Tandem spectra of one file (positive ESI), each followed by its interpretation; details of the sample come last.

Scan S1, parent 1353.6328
Mz 109.029 Int 6 = C6H5O2+
Mz 127.039 Int 18 = C6H7O3+
Mz 141.020 Int 5
Mz 145.050 Int 6 = C6H9O4+
Mz 163.060 Int 13 = C6H11O5+
Mz 169.051 Int 10 = C8H9O4+
Mz 187.061 Int 31 = C8H11O5+
Mz 229.071 Int 16 = C10H13O6+
Mz 247.082 Int 100 = C10H15O7+
Mz 248.085 Int 10
Mz 421.348 Int 9 = C30H45O+
Mz 439.358 Int 24 = C30H47O2+
Mz 440.363 Int 6
Mz 457.368 Int 20 = C30H49O3+
Tentative composition C63H101O31+. It comes off at 4.3 min.

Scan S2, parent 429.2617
Mz 85.028 Int 8 = C4H5O2+
Mz 119.086 Int 5 = C9H11+
Mz 133.102 Int 8 = C10H13+
Mz 135.117 Int 4 = C10H15+
Mz 144.103 Int 5
Mz 145.102 Int 8 = C11H13+
Mz 147.118 Int 9
Mz 171.118 Int 5 = C13H15+
Mz 249.185 Int 8
Mz 253.196 Int 4 = C19H25+ loss of C5H13NaO5
Mz 353.246 Int 6 = C22H34NaO2+ loss of C2H4O3
Mz 371.257 Int 5 = C22H36NaO3+ loss of C2H2O2
Mz 413.305 Int 5
Mz 429.261 Int 100 = C24H38NaO5+ (precursor)
Likely formula C24H38O5 ([M+Na]+, ion C24H38NaO5+). Likely class: Steroids and steroid derivatives. It comes off at 5.0 min.
Possible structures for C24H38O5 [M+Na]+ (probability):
  3-alpha-7-beta-12-keto, CC(CCC(=O)O)C1CCC2C3C(O)CC4CC(O)CCC4(C)C3CC(=O)C12C (0.26)
  3alpha,6beta,7beta-Trihydroxy-5beta-chol-22-en-24-oic Acid, CC(C=CC(=O)O)C1CCC2C3C(O)C(O)C4CC(O)CCC4(C)C3CCC12C (0.10)
  CC1CCC(=O)OC2CC3C4C(O)CC5CC(O)CCC5(C)C4CC(O)C3(C)C12 (0.04)
  none of these (0.60)

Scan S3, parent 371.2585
Mz 119.086 Int 55 = C9H11+
Mz 133.102 Int 52 = C10H13+
Mz 145.101 Int 68 = C11H13+
Mz 147.118 Int 64 = C11H15+
Mz 159.117 Int 66 = C12H15+
Mz 199.149 Int 60 = C15H19+ loss of C9H16O3
Mz 211.148 Int 59 = C16H19+ loss of C8H16O3
Mz 213.165 Int 58 = C16H21+ loss of C8H14O3
Mz 229.160 Int 43 = C16H21O+ loss of C8H14O2
Mz 261.185 Int 49 = C17H25O2+ loss of C7H10O
Mz 309.259 Int 63 = C23H33+ loss of CH2O3
Mz 335.238 Int 50 = C24H31O+ loss of 2 H2O
Mz 353.248 Int 59 = C24H33O2+ loss of H2O
Mz 355.263 Int 100
Ion formula C24H35O3+; adduct and structure open. Likely class: Steroids and steroid derivatives. It comes off at 5.0 min.

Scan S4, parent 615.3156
Mz 146.057 Int 6
Mz 148.004 Int 6
Mz 202.085 Int 55 = C10H13NNaO2+
Mz 203.086 Int 6
Mz 311.134 Int 6 = C11H20N4NaO5+
Mz 313.153 Int 100
Mz 314.156 Int 19
Mz 325.153 Int 43
Mz 326.157 Int 14
Mz 355.265 Int 8 = C24H35O2+
Mz 367.166 Int 6
Mz 490.230 Int 9 = C26H33N3NaO5+ loss of C7H11NO
Mz 613.354 Int 6
Mz 615.314 Int 34 = C33H44N4NaO6+ (precursor)
Likely Urobilinogen, CCC1=C(C)C(Cc2[nH]c(Cc3[nH]c(CC4NC(=O)C(C)=C4CC)c(C)c3CCC(=O)O)c(CCC(=O)O)c2C)NC1=O (C33H44N4O6, [M+Na]+). It comes off at 5.4 min.
Possible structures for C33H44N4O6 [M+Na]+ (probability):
  Urobilinogen, CCC1=C(C)C(Cc2[nH]c(Cc3[nH]c(CC4NC(=O)C(C)=C4CC)c(C)c3CCC(=O)O)c(CCC(=O)O)c2C)NC1=O (0.70)
  CCC1=C(C)C(Cc2[nH]c(Cc3[nH]c(CC4NC(=O)C(CC)=C4C)c(C)c3CCC(=O)O)c(CCC(=O)O)c2C)NC1=O (0.08)
  none of these (0.22)

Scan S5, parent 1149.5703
Mz 97.030 Int 11
Mz 109.028 Int 13 = C6H5O2+
Mz 127.040 Int 17 = C6H7O3+
Mz 141.019 Int 11 = C6H5O4+
Mz 145.050 Int 39 = C6H9O4+
Mz 163.060 Int 10 = C6H11O5+
Mz 205.071 Int 100 = C8H13O6+
Mz 206.075 Int 12
Mz 421.347 Int 32 = C30H45O+
Mz 422.349 Int 11
Mz 439.357 Int 49 = C30H47O2+
Mz 440.364 Int 11
Mz 457.367 Int 16
Mz 591.321 Int 14
Likely formula C55H88O25 ([M+H]+, ion C55H89O25+). It comes off at 4.2 min.
Possible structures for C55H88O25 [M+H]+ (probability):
  CC(=O)OCC1OC(OC2C(O)COC(OC3C(O)C(C)(C)CC4C5=CCC6C7(C)CCC(OC8OC(C(=O)O)C(O)C(O)C8OC8OC(CO)C(O)C(O)C8O)C(C)(CO)C7CCC6(C)C5(C)CCC43C)C2O)C(O)C(O)C1O (in silico) (0.11)
  none of these (0.89)

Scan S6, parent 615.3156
Mz 146.058 Int 4 = C7H9NNaO+
Mz 180.102 Int 4 = C10H14NO2+
Mz 190.085 Int 3
Mz 202.085 Int 42 = C10H13NNaO2+
Mz 203.087 Int 6
Mz 281.165 Int 4
Mz 313.153 Int 100
Mz 314.157 Int 17
Mz 325.153 Int 44
Mz 326.156 Int 10
Mz 367.163 Int 4
Mz 490.232 Int 9 = C26H33N3NaO5+ loss of C7H11NO
Mz 491.233 Int 3
Mz 615.315 Int 39 = C33H44N4NaO6+ (precursor)
Likely Urobilinogen, CCC1=C(C)C(Cc2[nH]c(Cc3[nH]c(CC4NC(=O)C(C)=C4CC)c(C)c3CCC(=O)O)c(CCC(=O)O)c2C)NC1=O (C33H44N4O6, [M+Na]+). It comes off at 5.4 min.
Possible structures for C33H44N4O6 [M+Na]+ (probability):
  Urobilinogen, CCC1=C(C)C(Cc2[nH]c(Cc3[nH]c(CC4NC(=O)C(C)=C4CC)c(C)c3CCC(=O)O)c(CCC(=O)O)c2C)NC1=O (0.72)
  CCC1=C(C)C(Cc2[nH]c(Cc3[nH]c(CC4NC(=O)C(CC)=C4C)c(C)c3CCC(=O)O)c(CCC(=O)O)c2C)NC1=O (0.08)
  none of these (0.20)

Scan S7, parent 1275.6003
Mz 109.029 Int 32 = C6H5O2+
Mz 127.039 Int 7 = C6H7O3+
Mz 141.018 Int 7 = C6H5O4+
Mz 169.050 Int 100 = C8H9O4+
Mz 170.054 Int 8
Mz 211.061 Int 11 = C10H11O5+
Mz 271.081 Int 18 = C12H15O7+
Mz 331.103 Int 63 = C14H19O9+
Mz 332.106 Int 10
Mz 421.346 Int 13 = C30H45O+
Mz 422.349 Int 5
Mz 439.358 Int 20 = C30H47O2+
Mz 440.364 Int 5
Mz 457.368 Int 12 = C30H49O3+
[M+H]+ of C61H94O28; probably Soyasaponin Af, CC(=O)OCC1OC(OC2C(O)COC(OC3C(O)C(C)(C)CC4C5=CCC6C7(C)CCC(OC8OC(C(=O)O)C(O)C(O)C8OC8OC(CO)C(O)C(O)C8O)C(C)(CO)C7CCC6(C)C5(C)CCC43C)C2O)C(OC(C)=O)C(OC(C)=O)C1OC(C)=O or a near isomer. Likely class: Organooxygen compounds. It comes off at 5.1 min.
Possible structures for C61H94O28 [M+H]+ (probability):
  Soyasaponin Af, CC(=O)OCC1OC(OC2C(O)COC(OC3C(O)C(C)(C)CC4C5=CCC6C7(C)CCC(OC8OC(C(=O)O)C(O)C(O)C8OC8OC(CO)C(O)C(O)C8O)C(C)(CO)C7CCC6(C)C5(C)CCC43C)C2O)C(OC(C)=O)C(OC(C)=O)C1OC(C)=O (0.78)
  none of these (0.22)

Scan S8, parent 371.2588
Mz 119.086 Int 52 = C9H11+
Mz 133.102 Int 56 = C10H13+
Mz 145.102 Int 68 = C11H13+
Mz 147.118 Int 55 = C11H15+
Mz 157.101 Int 65 = C12H13+
Mz 159.117 Int 91 = C12H15+
Mz 161.134 Int 45 = C12H17+
Mz 171.117 Int 49 = C13H15+
Mz 211.148 Int 77 = C16H19+ loss of C8H16O3
Mz 213.164 Int 71 = C16H21+ loss of C8H14O3
Mz 247.171 Int 53 = C16H23O2+ loss of C8H12O
Mz 261.185 Int 62 = C17H25O2+ loss of C7H10O
Mz 353.248 Int 91 = C24H33O2+ loss of H2O
Mz 355.263 Int 100
Ion formula C24H35O3+; adduct and structure open. It comes off at 4.7 min.

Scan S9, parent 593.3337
Mz 124.076 Int 7 = C7H10NO+
Mz 180.103 Int 100 = C10H14NO2+
Mz 181.106 Int 12
Mz 303.171 Int 50 = C17H23N2O3+
Mz 304.174 Int 10
Mz 343.166 Int 12 = C19H23N2O4+
Mz 344.173 Int 9
Mz 468.250 Int 8 = C26H34N3O5+ loss of C7H11NO
Mz 469.253 Int 3
Tentatively Urobilinogen, CCC1=C(C)C(Cc2[nH]c(Cc3[nH]c(CC4NC(=O)C(C)=C4CC)c(C)c3CCC(=O)O)c(CCC(=O)O)c2C)NC1=O (C33H44N4O6, [M+H]+). It comes off at 5.5 min.
Possible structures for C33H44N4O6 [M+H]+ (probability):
  Urobilinogen, CCC1=C(C)C(Cc2[nH]c(Cc3[nH]c(CC4NC(=O)C(C)=C4CC)c(C)c3CCC(=O)O)c(CCC(=O)O)c2C)NC1=O (0.69)
  CCC1=C(C)C(Cc2[nH]c(Cc3[nH]c(CC4NC(=O)C(CC)=C4C)c(C)c3CCC(=O)O)c(CCC(=O)O)c2C)NC1=O (0.06)
  none of these (0.25)

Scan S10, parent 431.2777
Mz 85.029 Int 15 = C4H5O2+
Mz 133.101 Int 7 = C10H13+
Mz 145.100 Int 8
Mz 161.132 Int 6
Mz 171.118 Int 5 = C13H15+
Mz 213.168 Int 7
Mz 215.180 Int 7 = C16H23+
Mz 241.194 Int 5
Mz 355.262 Int 10 = C22H36NaO2+ loss of C2H4O3
Mz 395.296 Int 6
Mz 397.307 Int 5
Mz 413.306 Int 8
Mz 429.267 Int 10
Mz 431.278 Int 100 = C24H40NaO5+ (precursor)
Tentative composition C24H40NaO5+. It comes off at 5.4 min.

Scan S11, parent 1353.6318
Mz 109.029 Int 38 = C6H5O2+
Mz 127.039 Int 29 = C6H7O3+
Mz 145.051 Int 13 = C6H9O4+
Mz 163.061 Int 25 = C6H11O5+
Mz 169.050 Int 100 = C8H9O4+
Mz 187.060 Int 55 = C8H11O5+
Mz 247.082 Int 98 = C10H15O7+
Mz 379.124 Int 15 = C15H23O11+
Mz 421.348 Int 42 = C30H45O+
Mz 422.351 Int 13
Mz 439.358 Int 70 = C30H47O2+
Mz 440.362 Int 22
Mz 457.368 Int 56 = C30H49O3+
Mz 458.372 Int 18
Tentative composition C63H101O31+. Likely class: Organooxygen compounds. It comes off at 4.4 min.

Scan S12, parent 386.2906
Mz 81.071 Int 14 = C6H9+
Mz 83.086 Int 10 = C6H11+
Mz 85.029 Int 7 = C4H5O2+
Mz 95.086 Int 64 = C7H11+
Mz 96.090 Int 6
Mz 97.101 Int 7 = C7H13+
Mz 109.102 Int 59 = C8H13+
Mz 110.105 Int 6
Mz 123.117 Int 19 = C9H15+
Mz 144.102 Int 17 = C7H14NO2+
Mz 165.164 Int 32 = C12H21+
Mz 183.175 Int 37 = C12H23O+
Mz 184.177 Int 5
Mz 386.291 Int 100 = C21H40NO5+ (precursor)
Likely formula C21H39NO5 ([M+H]+, ion C21H40NO5+). It comes off at 5.4 min.

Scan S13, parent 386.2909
Mz 81.071 Int 9 = C6H9+
Mz 83.086 Int 6 = C6H11+
Mz 85.029 Int 7 = C4H5O2+
Mz 95.086 Int 40 = C7H11+
Mz 97.102 Int 7 = C7H13+
Mz 109.101 Int 36 = C8H13+
Mz 123.117 Int 11 = C9H15+
Mz 144.102 Int 12 = C7H14NO2+
Mz 145.050 Int 4 = C6H9O4+
Mz 165.165 Int 24 = C12H21+
Mz 183.175 Int 30 = C12H23O+
Mz 184.179 Int 4
Mz 327.218 Int 6 = C18H31O5+ loss of C3H9N
Mz 386.290 Int 100 = C21H40NO5+ (precursor)
Likely formula C21H39NO5 ([M+H]+, ion C21H40NO5+). It comes off at 5.4 min.

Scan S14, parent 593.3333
Mz 124.076 Int 7 = C7H10NO+
Mz 164.071 Int 2
Mz 180.102 Int 100 = C10H14NO2+
Mz 181.106 Int 13
Mz 303.171 Int 53 = C17H23N2O3+
Mz 304.174 Int 12
Mz 343.165 Int 14 = C19H23N2O4+
Mz 344.172 Int 10
Mz 468.249 Int 11 = C26H34N3O5+ loss of C7H11NO
Mz 469.253 Int 3
Tentatively Urobilinogen, CCC1=C(C)C(Cc2[nH]c(Cc3[nH]c(CC4NC(=O)C(C)=C4CC)c(C)c3CCC(=O)O)c(CCC(=O)O)c2C)NC1=O (C33H44N4O6, [M+H]+). It comes off at 5.4 min.
Possible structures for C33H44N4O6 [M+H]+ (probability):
  Urobilinogen, CCC1=C(C)C(Cc2[nH]c(Cc3[nH]c(CC4NC(=O)C(C)=C4CC)c(C)c3CCC(=O)O)c(CCC(=O)O)c2C)NC1=O (0.69)
  CCC1=C(C)C(Cc2[nH]c(Cc3[nH]c(CC4NC(=O)C(CC)=C4C)c(C)c3CCC(=O)O)c(CCC(=O)O)c2C)NC1=O (0.06)
  none of these (0.25)

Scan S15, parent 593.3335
Mz 124.076 Int 6 = C7H10NO+
Mz 164.071 Int 2
Mz 180.102 Int 100 = C10H14NO2+
Mz 181.106 Int 13
Mz 301.155 Int 3
Mz 303.171 Int 50 = C17H23N2O3+
Mz 304.174 Int 10
Mz 343.166 Int 13 = C19H23N2O4+
Mz 344.173 Int 10
Mz 468.250 Int 9 = C26H34N3O5+ loss of C7H11NO
Mz 469.253 Int 3
Mz 591.368 Int 2
Tentatively Urobilinogen, CCC1=C(C)C(Cc2[nH]c(Cc3[nH]c(CC4NC(=O)C(C)=C4CC)c(C)c3CCC(=O)O)c(CCC(=O)O)c2C)NC1=O (C33H44N4O6, [M+H]+). It comes off at 5.4 min.
Possible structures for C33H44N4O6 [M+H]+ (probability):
  Urobilinogen, CCC1=C(C)C(Cc2[nH]c(Cc3[nH]c(CC4NC(=O)C(C)=C4CC)c(C)c3CCC(=O)O)c(CCC(=O)O)c2C)NC1=O (0.65)
  CCC1=C(C)C(Cc2[nH]c(Cc3[nH]c(CC4NC(=O)C(CC)=C4C)c(C)c3CCC(=O)O)c(CCC(=O)O)c2C)NC1=O (0.06)
  none of these (0.29)

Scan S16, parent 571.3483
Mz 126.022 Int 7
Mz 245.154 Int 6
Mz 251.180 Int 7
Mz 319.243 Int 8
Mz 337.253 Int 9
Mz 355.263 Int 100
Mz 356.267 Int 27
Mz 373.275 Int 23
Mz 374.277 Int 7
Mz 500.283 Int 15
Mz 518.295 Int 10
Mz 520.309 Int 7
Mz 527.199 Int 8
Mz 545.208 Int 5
Ion formula C30H51O10+; adduct and structure open. Much of the strong signal is not assigned to this ion. It comes off at 4.8 min.

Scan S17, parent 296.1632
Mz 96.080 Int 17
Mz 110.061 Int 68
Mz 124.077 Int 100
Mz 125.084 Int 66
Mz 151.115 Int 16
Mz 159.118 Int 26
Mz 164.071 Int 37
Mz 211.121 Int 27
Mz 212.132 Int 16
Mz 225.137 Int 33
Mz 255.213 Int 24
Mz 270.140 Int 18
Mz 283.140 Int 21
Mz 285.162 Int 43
Low-mass fragments fit 159.118 C12H15+, 124.077 C7H10NO+, 110.061 C6H8NO+. Tentative formulas, best first: C19H22NO2+ (score 0.31, explains 40%). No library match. It comes off at 4.2 min.

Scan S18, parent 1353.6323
Mz 97.028 Int 9 = C5H5O2+
Mz 127.039 Int 19 = C6H7O3+
Mz 163.061 Int 22 = C6H11O5+
Mz 187.060 Int 34 = C8H11O5+
Mz 229.071 Int 8 = C10H13O6+
Mz 247.082 Int 100 = C10H15O7+
Mz 248.085 Int 13
Mz 421.349 Int 31 = C30H45O+
Mz 422.350 Int 12
Mz 439.358 Int 59 = C30H47O2+
Mz 440.362 Int 15
Mz 457.368 Int 30 = C30H49O3+
Mz 458.370 Int 9
Mz 615.389 Int 8
Tentative composition C63H101O31+. It comes off at 4.3 min.

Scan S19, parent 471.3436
Mz 85.029 Int 17 = C4H5O2+
Mz 107.085 Int 7 = C8H11+
Mz 121.102 Int 8 = C9H13+
Mz 144.102 Int 14 = C7H14NO2+
Mz 147.117 Int 9 = C11H15+
Mz 249.185 Int 20 = C16H25O2+
Mz 250.191 Int 7
Mz 292.227 Int 25 = C18H30NO2+ loss of C7H17NO4
Mz 293.230 Int 6
Mz 310.239 Int 43 = C18H32NO3+ loss of C7H15NO3
Mz 311.242 Int 12
Mz 394.259 Int 16 = C22H36NO5+ loss of C3H11NO
Mz 412.269 Int 11 = C22H38NO6+ loss of C3H9N
Mz 471.343 Int 100 = C25H47N2O6+ (precursor)
Tentative composition C25H47N2O6+. It comes off at 4.6 min.

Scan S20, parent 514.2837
Mz 126.022 Int 82 = C2H8NO3S+
Mz 208.065 Int 32 = C7H14NO4S+
Mz 211.148 Int 18 = C16H19+
Mz 225.163 Int 20 = C17H21+
Mz 229.159 Int 29 = C16H21O+
Mz 243.175 Int 44 = C17H23O+
Mz 317.229 Int 18 = C24H29+ loss of C2H15NO7S
Mz 335.238 Int 71 = C24H31O+ loss of C2H13NO6S
Mz 336.240 Int 30
Mz 353.248 Int 100 = C24H33O2+ loss of C2H11NO5S
Mz 354.251 Int 28
Mz 460.251 Int 18 = C26H38NO4S+ loss of 3 H2O
Mz 478.262 Int 61 = C26H40NO5S+ loss of 2 H2O
Mz 479.264 Int 23
Tentatively 7-oxo-taurodeoxycholate, CC(CCC(=O)NCCS(=O)(=O)O)C1CCC2C3C(=O)CC4CC(O)CCC4(C)C3CC(O)C12C (C26H43NO7S, [M+H]+). Likely class: Steroids and steroid derivatives. It comes off at 4.3 min.
Possible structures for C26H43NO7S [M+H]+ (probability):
  7-oxo-taurodeoxycholate, CC(CCC(=O)NCCS(=O)(=O)O)C1CCC2C3C(=O)CC4CC(O)CCC4(C)C3CC(O)C12C (0.64)
  none of these (0.36)

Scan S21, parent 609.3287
Mz 124.076 Int 5 = C7H10NO+
Mz 164.072 Int 2
Mz 180.102 Int 100 = C10H14NO2+
Mz 181.106 Int 12
Mz 182.081 Int 4 = C9H12NO3+
Mz 287.140 Int 3
Mz 301.153 Int 4
Mz 303.171 Int 41 = C17H23N2O3+
Mz 304.174 Int 9
Mz 317.149 Int 4
Mz 347.161 Int 3
Mz 484.245 Int 6 = C26H34N3O6+ loss of C7H11NO
Mz 554.248 Int 5
Likely formula C33H44N4O7 ([M+H]+, ion C33H45N4O7+). It comes off at 4.6 min.
Possible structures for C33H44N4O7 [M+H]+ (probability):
  CCC1=C(C)C(Cc2[nH]c(Cc3[nH]c(CC4NC(=O)C(C)=C4CCO)c(C)c3CCC(=O)O)c(CCC(=O)O)c2C)NC1=O (0.30)
  CC=C1C(=O)NC(Cc2[nH]c(Cc3[nH]c(=CC4NC(=O)C(C)C4CC)c(=CO)c3CCC(=O)O)c(CCC(=O)O)c2C)C1C (0.04)
  CCC1C(=O)NC(Cc2[nH]c(Cc3[nH]c(C=C4NC(=O)C(C)C4CC)c(C)c3CCC(=O)O)c(CCC(=O)O)c2C)C1=CO (0.04)
  none of these (0.62)

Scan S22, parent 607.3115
Mz 148.005 Int 7
Mz 148.076 Int 34 = C9H10NO+
Mz 149.080 Int 5
Mz 166.087 Int 100 = C9H12NO2+
Mz 167.090 Int 12
Mz 180.103 Int 16 = C10H14NO2+
Mz 273.161 Int 21 = C16H21N2O2+
Mz 287.138 Int 5
Mz 291.171 Int 30 = C16H23N2O3+
Mz 292.172 Int 5
Mz 303.169 Int 6
Mz 357.143 Int 7 = C14H21N4O7+
Mz 482.230 Int 8 = C26H32N3O6+ loss of C7H11NO
Mz 607.304 Int 7
Likely formula C33H42N4O7 ([M+H]+, ion C33H43N4O7+). It comes off at 4.9 min.

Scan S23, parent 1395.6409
Mz 109.028 Int 31 = C6H5O2+
Mz 127.039 Int 19 = C6H7O3+
Mz 163.062 Int 21
Mz 169.050 Int 33 = C8H9O4+
Mz 229.072 Int 92
Mz 289.091 Int 100
Mz 373.276 Int 13
Mz 421.348 Int 20
Mz 431.276 Int 12
Mz 439.357 Int 35
Mz 457.368 Int 31
Mz 458.374 Int 12
Mz 464.284 Int 23
Mz 482.294 Int 24
Tentative composition C70H95N10O16S2+. This ion alone may not settle the call. It comes off at 4.7 min.

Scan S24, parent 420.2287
Mz 130.066 Int 14 = C9H8N+
Mz 164.072 Int 2
Mz 166.087 Int 28 = C9H12NO2+
Mz 167.091 Int 2
Mz 180.103 Int 8 = C10H14NO2+
Mz 277.134 Int 2
Mz 280.122 Int 4
Mz 295.145 Int 100 = C18H19N2O2+ loss of C7H11NO
Mz 296.148 Int 22
Mz 297.152 Int 3
Tentative composition C25H30N3O3+. It comes off at 5.2 min.

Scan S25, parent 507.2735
Mz 85.030 Int 20
Mz 119.086 Int 20 = C9H11+
Mz 121.101 Int 9 = C9H13+
Mz 126.022 Int 51 = C2H8NO3S+
Mz 144.103 Int 13 = C7H14NO2+
Mz 175.149 Int 26 = C13H19+
Mz 185.134 Int 13 = C14H17+
Mz 203.145 Int 11
Mz 221.153 Int 40
Mz 381.275 Int 17 = C21H37N2O4+ loss of C2H6O4S
Mz 382.259 Int 92 = C21H36NO5+ loss of C2H7NO3S
Mz 383.263 Int 23
Mz 384.270 Int 12
Mz 507.273 Int 100 = C23H43N2O8S+ (precursor)
Tentative composition C23H43N2O8S+. It comes off at 4.1 min.

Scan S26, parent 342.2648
Mz 67.055 Int 6 = C5H7+
Mz 85.029 Int 100 = C4H5O2+
Mz 107.087 Int 11
Mz 121.100 Int 5
Mz 137.082 Int 5 = C5H13O4+
Mz 137.134 Int 10 = C10H17+
Mz 147.118 Int 6 = C11H15+ loss of C8H21NO4
Mz 159.000 Int 5
Mz 163.149 Int 16 = C12H19+ loss of C7H17NO4
Mz 243.035 Int 5
Mz 283.188 Int 10
Mz 322.237 Int 49
Mz 323.243 Int 17
Mz 342.263 Int 34 = C19H36NO4+ (precursor)
Tentative composition C19H36NO4+. This scan alone may not settle the call. It comes off at 5.2 min.

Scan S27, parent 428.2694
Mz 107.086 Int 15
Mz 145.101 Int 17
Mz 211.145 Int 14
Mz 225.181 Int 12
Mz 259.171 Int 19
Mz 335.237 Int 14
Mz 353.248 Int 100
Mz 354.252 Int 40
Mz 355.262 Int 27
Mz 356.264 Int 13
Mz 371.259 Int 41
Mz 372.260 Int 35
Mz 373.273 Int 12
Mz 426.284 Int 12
Low-mass fragments fit 145.101 C11H13+, 107.086 C8H11+. No formula scored well. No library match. It comes off at 4.9 min.

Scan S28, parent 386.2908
Mz 81.071 Int 19 = C6H9+
Mz 83.086 Int 13 = C6H11+
Mz 85.029 Int 10 = C4H5O2+
Mz 95.086 Int 87 = C7H11+
Mz 97.102 Int 10 = C7H13+
Mz 109.102 Int 78 = C8H13+
Mz 123.117 Int 20 = C9H15+
Mz 144.102 Int 21 = C7H14NO2+
Mz 165.164 Int 34 = C12H21+
Mz 173.097 Int 8 = C12H13O+
Mz 183.175 Int 36 = C12H23O+
Mz 311.201 Int 11
Mz 369.243 Int 14
Mz 386.291 Int 100 = C21H40NO5+ (precursor)
Likely formula C21H39NO5 ([M+H]+, ion C21H40NO5+). It comes off at 5.4 min.

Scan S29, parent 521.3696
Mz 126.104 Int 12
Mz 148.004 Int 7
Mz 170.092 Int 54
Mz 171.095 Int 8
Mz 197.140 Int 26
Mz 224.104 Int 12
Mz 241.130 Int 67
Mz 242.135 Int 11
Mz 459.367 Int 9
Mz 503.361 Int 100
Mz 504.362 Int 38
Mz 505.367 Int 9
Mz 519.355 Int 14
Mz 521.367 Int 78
Precursor loses H2O to 503.361. Low-mass fragments fit 170.092 C7H12N3O2+. No formula scored well. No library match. It comes off at 5.1 min.

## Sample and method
Organism or sample type: Acinonyx jubatus
MS platform: maXis
Preparation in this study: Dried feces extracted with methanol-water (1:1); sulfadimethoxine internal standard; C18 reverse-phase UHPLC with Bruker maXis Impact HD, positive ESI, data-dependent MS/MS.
Run details: health: healthy; method: C18 positive ESI maXis; material: feces; time: DAY 18
Dataset: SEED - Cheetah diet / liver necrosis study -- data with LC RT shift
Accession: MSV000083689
